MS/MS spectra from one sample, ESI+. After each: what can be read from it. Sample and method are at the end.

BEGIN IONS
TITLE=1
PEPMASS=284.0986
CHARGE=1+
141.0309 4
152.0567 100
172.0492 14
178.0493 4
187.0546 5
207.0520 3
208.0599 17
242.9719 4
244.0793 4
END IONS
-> Likely formula C10H13N5O5 ([M+H]+, ion C10H14N5O5+). Retention time: 0.3 min.
Structure candidates for C10H13N5O5 [M+H]+, most likely first: Crotonoside, Nc1nc(O)nc2c1ncn2C1OC(CO)C(O)C1O (10%); none of these (90%)
Annotated peaks: 152.0567 = C5H6N5O+

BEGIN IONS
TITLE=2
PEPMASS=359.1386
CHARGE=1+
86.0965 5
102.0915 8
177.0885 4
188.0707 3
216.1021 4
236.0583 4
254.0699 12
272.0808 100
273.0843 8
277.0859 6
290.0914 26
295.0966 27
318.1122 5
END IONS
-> Fragments with one fitting formula: 102.0915 C5H12NO+, 86.0965 C5H12N+. No confident formula. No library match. Retention time: 3.9 min.

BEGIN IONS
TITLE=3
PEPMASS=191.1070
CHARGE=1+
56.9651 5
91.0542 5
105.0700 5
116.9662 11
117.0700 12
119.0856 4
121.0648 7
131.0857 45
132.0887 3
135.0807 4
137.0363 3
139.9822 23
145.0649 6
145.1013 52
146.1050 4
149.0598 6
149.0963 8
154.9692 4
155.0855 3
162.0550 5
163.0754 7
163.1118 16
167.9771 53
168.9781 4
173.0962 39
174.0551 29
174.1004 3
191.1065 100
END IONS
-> Composition C12H15O2+; not identified further. Retention time: 3.1 min.
Annotated peaks: 91.0542 = C7H7+; 105.0700 = C8H9+ (C4H6O2 lost); 117.0700 = C9H9+ (C3H6O2 lost); 119.0856 = C9H11+ (C3H4O2 lost); 121.0648 = C8H9O+ (C4H6O lost); 131.0857 = C10H11+ (C2H4O2 lost); 135.0807 = C9H11O+ (C3H4O lost); 145.0649 = C10H9O+ (C2H6O lost); 145.1013 = C11H13+ (CH2O2 lost); 149.0598 = C9H9O2+ (C3H6 lost); 149.0963 = C10H13O+ (C2H2O lost); 155.0855 = C12H11+ (2 H2O lost); 163.0754 = C10H11O2+ (C2H4 lost); 163.1118 = C11H15O+ (CO lost); 173.0962 = C12H13O+ (H2O lost); 191.1065 = C12H15O2+ precursor

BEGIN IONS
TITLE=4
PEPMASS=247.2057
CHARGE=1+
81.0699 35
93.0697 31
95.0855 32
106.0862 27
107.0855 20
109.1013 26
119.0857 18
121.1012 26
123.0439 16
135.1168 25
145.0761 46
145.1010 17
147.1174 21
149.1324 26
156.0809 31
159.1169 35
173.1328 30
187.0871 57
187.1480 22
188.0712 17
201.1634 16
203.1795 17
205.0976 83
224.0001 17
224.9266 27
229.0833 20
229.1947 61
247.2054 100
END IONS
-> Composition C17H27O+; not identified further. Retention time: 1.4 min.
Structure candidates for C17H26O [M+H]+, most likely first: Acetylcedrene, CC(=O)C1=C(C)C2CC3(C1)C(C)CCC3C2(C)C (13%); C=C1CCC2OC23CCCC(C3)C2C1CC2(C)C (9%); CC(=O)C1C=C(C)C23CCC(C)C(C2)C(C)(C)C13 (6%); none of these (72%)
Annotated peaks: 81.0699 = C6H9+; 93.0697 = C7H9+; 95.0855 = C7H11+; 107.0855 = C8H11+; 109.1013 = C8H13+; 119.0857 = C9H11+; 135.1168 = C10H15+; 145.1010 = C11H13+; 147.1174 = C11H15+; 149.1324 = C11H17+ (C6H10O lost); 159.1169 = C12H15+ (C5H12O lost); 173.1328 = C13H17+ (C4H10O lost); 187.1480 = C14H19+ (C3H8O lost); 201.1634 = C15H21+ (C2H6O lost); 203.1795 = C15H23+ (C2H4O lost); 229.1947 = C17H25+ (H2O lost); 247.2054 = C17H27O+ precursor

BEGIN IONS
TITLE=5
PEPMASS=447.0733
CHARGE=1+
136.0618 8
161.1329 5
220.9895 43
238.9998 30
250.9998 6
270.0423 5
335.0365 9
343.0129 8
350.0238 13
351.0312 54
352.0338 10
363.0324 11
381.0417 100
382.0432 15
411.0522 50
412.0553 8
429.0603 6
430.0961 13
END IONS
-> Precursor loses 2 H2O to 411.0522. Fragments with one fitting formula: 161.1329 C12H17+, 136.0618 C5H6N5+. Candidate ion formulas, none certain: C20H16N4NaO5S+ (82% of fragment height). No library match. Retention time: 1.9 min.

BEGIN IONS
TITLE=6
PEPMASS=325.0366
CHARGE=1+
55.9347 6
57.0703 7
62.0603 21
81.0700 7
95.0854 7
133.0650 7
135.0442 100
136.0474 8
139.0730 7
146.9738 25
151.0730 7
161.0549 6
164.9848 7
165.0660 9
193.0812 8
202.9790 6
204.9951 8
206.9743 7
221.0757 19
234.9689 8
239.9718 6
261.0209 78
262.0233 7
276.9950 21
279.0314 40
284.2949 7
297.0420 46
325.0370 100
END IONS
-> Reads as metal adduct ion. Retention time: 2.2 min.

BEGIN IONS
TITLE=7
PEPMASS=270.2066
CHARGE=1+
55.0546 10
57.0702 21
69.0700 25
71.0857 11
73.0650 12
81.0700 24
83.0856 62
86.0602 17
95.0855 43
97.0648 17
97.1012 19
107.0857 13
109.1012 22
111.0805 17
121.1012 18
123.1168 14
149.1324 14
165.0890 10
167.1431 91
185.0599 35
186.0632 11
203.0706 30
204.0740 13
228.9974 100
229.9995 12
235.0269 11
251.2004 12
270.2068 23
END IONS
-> Composition C15H28NO3+; not identified further. Retention time: 1.9 min.
Annotated peaks: 55.0546 = C4H7+; 57.0702 = C4H9+; 69.0700 = C5H9+; 71.0857 = C5H11+; 73.0650 = C4H9O+; 81.0700 = C6H9+; 83.0856 = C6H11+; 86.0602 = C4H8NO+; 95.0855 = C7H11+; 97.0648 = C6H9O+; 97.1012 = C7H13+; 107.0857 = C8H11+; 109.1012 = C8H13+; 111.0805 = C7H11O+; 123.1168 = C9H15+; 149.1324 = C11H17+; 167.1431 = C11H19O+; 270.2068 = C15H28NO3+ precursor

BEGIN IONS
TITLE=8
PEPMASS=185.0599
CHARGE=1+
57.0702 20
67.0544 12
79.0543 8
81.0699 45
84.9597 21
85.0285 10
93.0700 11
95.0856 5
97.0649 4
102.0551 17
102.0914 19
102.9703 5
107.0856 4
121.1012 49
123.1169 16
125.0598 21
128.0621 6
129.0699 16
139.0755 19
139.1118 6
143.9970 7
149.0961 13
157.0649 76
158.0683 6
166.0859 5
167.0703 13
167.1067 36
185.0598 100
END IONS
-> Likely formula C12H8O2 ([M+H]+, ion C12H9O2+). Retention time: 1.9 min.

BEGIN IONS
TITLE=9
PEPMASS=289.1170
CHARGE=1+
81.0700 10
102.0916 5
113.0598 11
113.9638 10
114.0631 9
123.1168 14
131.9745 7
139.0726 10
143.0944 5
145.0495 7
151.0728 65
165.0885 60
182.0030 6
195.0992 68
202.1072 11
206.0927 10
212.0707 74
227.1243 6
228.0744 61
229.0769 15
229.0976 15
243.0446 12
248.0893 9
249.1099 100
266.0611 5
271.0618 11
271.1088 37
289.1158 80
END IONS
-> Tentative composition C13H18N2NaO4+. Another ion of the same compound would help confirm this. Retention time: 3.1 min.
Annotated peaks: 81.0700 = C6H9+; 102.0916 = C5H12NO+; 113.0598 = C6H9O2+; 123.1168 = C9H15+; 139.0726 = C6H12NaO2+; 145.0495 = C6H9O4+; 151.0728 = C7H12NaO2+; 165.0885 = C8H14NaO2+; 195.0992 = C9H16NaO3+ (C4H2N2O lost); 202.1072 = C9H16NO4+ (C4H2NNa lost); 212.0707 = C13H10NO2+ (H8NNaO2 lost); 229.0976 = C13H13N2O2+ (H5NaO2 lost); 248.0893 = C11H15NNaO4+ (C2H3N lost); 249.1099 = C12H18NaO4+ (CN2 lost); 289.1158 = C13H18N2NaO4+ precursor

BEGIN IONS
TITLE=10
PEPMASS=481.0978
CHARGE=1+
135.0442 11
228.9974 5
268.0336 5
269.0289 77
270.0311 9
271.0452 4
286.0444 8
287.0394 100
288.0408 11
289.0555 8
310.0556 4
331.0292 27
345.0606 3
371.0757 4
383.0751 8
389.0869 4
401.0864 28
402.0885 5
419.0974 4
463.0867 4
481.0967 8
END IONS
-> Candidate ion formulas, none certain: C15H22N4O12P+ (97% of fragment height). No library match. Retention time: 2.4 min.

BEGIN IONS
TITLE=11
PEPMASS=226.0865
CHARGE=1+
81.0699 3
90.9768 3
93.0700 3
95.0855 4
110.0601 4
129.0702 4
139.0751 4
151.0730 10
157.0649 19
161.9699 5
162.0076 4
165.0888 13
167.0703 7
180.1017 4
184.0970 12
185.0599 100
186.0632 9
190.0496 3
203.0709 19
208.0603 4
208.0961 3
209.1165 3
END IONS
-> Tentative composition C14H12NO2+. A better scan would help confirm this. Retention time: 1.9 min.
Annotated peaks: 157.0649 = C11H9O+ (C3H3NO lost); 185.0599 = C12H9O2+ (C2H3N lost)

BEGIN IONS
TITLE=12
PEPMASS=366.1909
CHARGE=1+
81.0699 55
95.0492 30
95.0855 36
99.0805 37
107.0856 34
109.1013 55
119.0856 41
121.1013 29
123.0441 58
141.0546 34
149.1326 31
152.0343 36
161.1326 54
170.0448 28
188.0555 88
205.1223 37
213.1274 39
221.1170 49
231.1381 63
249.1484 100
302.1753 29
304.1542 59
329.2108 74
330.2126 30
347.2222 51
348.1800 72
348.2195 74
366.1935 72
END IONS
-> Precursor loses H2O to 348.1800, CH2O2 + H2O to 302.1753. Fragments with one fitting formula: 170.0448 C7H8NO4+, 161.1326 C12H17+, 149.1326 C11H17+, 141.0546 C7H9O3+, 123.0441 C7H7O2+, 119.0856 C9H11+, 109.1013 C8H13+, 107.0856 C8H11+, 99.0805 C6H11O+, 95.0855 C7H11+, 95.0492 C6H7O+, 81.0699 C6H9+. No confident formula. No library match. Retention time: 4.4 min.

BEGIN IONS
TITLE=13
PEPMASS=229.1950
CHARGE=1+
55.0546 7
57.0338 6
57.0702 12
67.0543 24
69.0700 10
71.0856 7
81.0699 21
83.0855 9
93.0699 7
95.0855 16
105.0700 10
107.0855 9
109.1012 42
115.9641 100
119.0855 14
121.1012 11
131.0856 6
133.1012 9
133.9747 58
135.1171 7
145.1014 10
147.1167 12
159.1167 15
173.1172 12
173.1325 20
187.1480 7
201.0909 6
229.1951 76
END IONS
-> Composition C17H25+; not identified further. Retention time: 0.2 min.
Annotated peaks: 55.0546 = C4H7+; 57.0702 = C4H9+; 67.0543 = C5H7+; 69.0700 = C5H9+; 71.0856 = C5H11+; 81.0699 = C6H9+; 83.0855 = C6H11+; 93.0699 = C7H9+; 95.0855 = C7H11+; 105.0700 = C8H9+; 107.0855 = C8H11+; 109.1012 = C8H13+; 119.0855 = C9H11+; 131.0856 = C10H11+ (C7H14 lost); 133.1012 = C10H13+ (C7H12 lost); 135.1171 = C10H15+ (C7H10 lost); 145.1014 = C11H13+ (C6H12 lost); 147.1167 = C11H15+ (C6H10 lost); 159.1167 = C12H15+ (C5H10 lost); 173.1325 = C13H17+ (C4H8 lost); 187.1480 = C14H19+ (C3H6 lost); 229.1951 = C17H25+ precursor

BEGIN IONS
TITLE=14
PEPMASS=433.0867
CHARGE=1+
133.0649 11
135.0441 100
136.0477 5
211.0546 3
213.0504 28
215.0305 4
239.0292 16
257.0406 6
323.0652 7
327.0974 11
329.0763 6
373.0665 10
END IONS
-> Precursor loses C2H4O2 to 373.0665. Candidate ion formulas, none certain: C19H17N2O10+ (89% of fragment height). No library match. Retention time: 2.4 min.

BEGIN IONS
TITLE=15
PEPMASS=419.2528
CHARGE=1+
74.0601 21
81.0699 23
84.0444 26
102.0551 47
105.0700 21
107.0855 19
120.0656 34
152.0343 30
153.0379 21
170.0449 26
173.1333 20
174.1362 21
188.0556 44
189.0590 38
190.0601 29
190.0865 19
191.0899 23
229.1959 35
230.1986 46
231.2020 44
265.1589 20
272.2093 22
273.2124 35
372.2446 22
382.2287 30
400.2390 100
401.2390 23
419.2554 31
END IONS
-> Fragments with one fitting formula: 170.0449 C7H8NO4+, 120.0656 C4H10NO3+, 107.0855 C8H11+, 105.0700 C8H9+, 102.0551 C4H8NO2+, 84.0444 C4H6NO+, 81.0699 C6H9+, 74.0601 C3H8NO+. No confident formula. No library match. Retention time: 5.3 min.

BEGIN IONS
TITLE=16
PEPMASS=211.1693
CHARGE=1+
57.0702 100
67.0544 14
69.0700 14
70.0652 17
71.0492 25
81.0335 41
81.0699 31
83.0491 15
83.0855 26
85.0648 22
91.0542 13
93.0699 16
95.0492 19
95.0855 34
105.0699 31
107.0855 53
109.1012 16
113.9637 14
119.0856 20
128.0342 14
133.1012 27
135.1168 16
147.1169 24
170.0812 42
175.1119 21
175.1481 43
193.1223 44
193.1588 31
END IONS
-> Precursor loses H2O to 193.1588, 2 H2O to 175.1481. Fragments with one fitting formula: 135.1168 C10H15+, 109.1012 C8H13+, 107.0855 C8H11+, 95.0855 C7H11+, 95.0492 C6H7O+, 93.0699 C7H9+, 85.0648 C5H9O+, 83.0855 C6H11+, 83.0491 C5H7O+, 81.0699 C6H9+, 81.0335 C5H5O+, 71.0492 C4H7O+, 69.0700 C5H9+, 67.0544 C5H7+, 57.0702 C4H9+. No confident formula. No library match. Retention time: 0.2 min.

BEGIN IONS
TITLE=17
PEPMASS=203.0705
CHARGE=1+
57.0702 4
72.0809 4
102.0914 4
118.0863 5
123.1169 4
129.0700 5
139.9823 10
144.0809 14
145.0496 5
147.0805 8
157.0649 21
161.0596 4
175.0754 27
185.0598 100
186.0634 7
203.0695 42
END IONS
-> Likely formula C12H10O3 ([M+H]+, ion C12H11O3+). Retention time: 3.2 min.
Annotated peaks: 129.0700 = C10H9+ (C2H2O3 lost); 147.0805 = C10H11O+ (C2O2 lost); 157.0649 = C11H9O+ (CH2O2 lost); 161.0596 = C10H9O2+ (C2H2O lost); 175.0754 = C11H11O2+ (CO lost); 185.0598 = C12H9O2+ (H2O lost); 203.0695 = C12H11O3+ precursor

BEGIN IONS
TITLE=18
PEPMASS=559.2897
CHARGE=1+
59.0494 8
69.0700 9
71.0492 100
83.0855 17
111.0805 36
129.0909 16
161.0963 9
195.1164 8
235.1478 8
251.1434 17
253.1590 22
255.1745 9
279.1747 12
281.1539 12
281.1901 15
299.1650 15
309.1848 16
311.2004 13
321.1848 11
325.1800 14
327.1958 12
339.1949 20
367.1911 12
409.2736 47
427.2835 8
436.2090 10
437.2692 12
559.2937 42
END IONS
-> Candidate ion formulas, none certain: C31H43O9+ (100% of fragment height). Assuming C31H43O9+: peaks explained: 437.2692 C28H37O4+, 427.2835 C27H39O4+, 409.2736 C27H37O3+, 367.1911 C23H27O4+, 339.1949 C22H27O3+, 327.1958 C21H27O3+, 325.1800 C21H25O3+, 321.1848 C22H25O2+, 311.2004 C21H27O2+, 309.1848 C21H25O2+, 299.1650 C19H23O3+, 281.1901 C20H25O+, 281.1539 C19H21O2+, 279.1747 C20H23O+, 255.1745 C18H23O+, 253.1590 C18H21O+, 251.1434 C18H19O+, 235.1478 C18H19+, 195.1164 C15H15+, 161.0963 C11H13O+, 129.0909 C7H13O2+, 111.0805 C7H11O+, 83.0855 C6H11+, 71.0492 C4H7O+, 69.0700 C5H9+, 59.0494 C3H7O+. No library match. Retention time: 5.0 min.

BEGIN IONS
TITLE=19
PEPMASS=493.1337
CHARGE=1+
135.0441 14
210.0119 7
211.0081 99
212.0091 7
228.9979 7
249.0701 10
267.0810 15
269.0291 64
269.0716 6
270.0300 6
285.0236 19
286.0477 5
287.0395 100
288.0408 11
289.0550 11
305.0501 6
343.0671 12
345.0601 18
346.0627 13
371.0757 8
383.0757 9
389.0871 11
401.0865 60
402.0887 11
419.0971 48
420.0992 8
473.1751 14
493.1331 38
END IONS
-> Candidate ion formulas, none certain: C23H25O12+ (82% of fragment height). If right, neutral C23H24O12, [M+H]+. Assuming C23H25O12+: fragment formulas: 419.0971 C20H19O10+, 401.0865 C20H17O9+, 389.0871 C19H17O9+, 383.0757 C20H15O8+, 371.0757 C19H15O8+, 345.0601 C17H13O8+, 343.0671 C14H15O10+, 305.0501 C11H13O10+, 289.0550 C11H13O9+, 287.0395 C11H11O9+, 285.0236 C11H9O9+, 269.0291 C11H9O8+, 267.0810 C20H11O+, 228.9979 C8H5O8+, 211.0081 C5H7O9+, 135.0441 C8H7O2+. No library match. Retention time: 2.5 min.

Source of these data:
Sample origin: Alternaria
Acquired on: Q Exactive
Study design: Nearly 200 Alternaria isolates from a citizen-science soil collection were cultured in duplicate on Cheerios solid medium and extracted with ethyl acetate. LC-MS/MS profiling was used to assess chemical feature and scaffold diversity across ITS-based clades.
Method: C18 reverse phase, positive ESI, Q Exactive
Extract: ethyl acetate
Material: fungal culture extract
Time: 3 weeks
Dataset: Chemical and Genetic Fungal Diversity
Keywords: LCMS, ALTERNARIA
